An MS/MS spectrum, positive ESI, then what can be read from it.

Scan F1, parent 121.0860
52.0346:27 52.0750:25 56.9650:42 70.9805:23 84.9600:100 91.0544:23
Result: Best ion formula, uncertain: C5H13O3+. A better scan would help confirm this. Much of the strong signal is not assigned to this ion. The spectrum may be mixed. It comes off at 278 s. CE 35.

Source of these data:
Sample origin: Vibrio cholerae
MS platform: Thermo Fusion Orbitrap
Material: bacterial cells
Method: rp pos
Strain: N16961 background
Sample: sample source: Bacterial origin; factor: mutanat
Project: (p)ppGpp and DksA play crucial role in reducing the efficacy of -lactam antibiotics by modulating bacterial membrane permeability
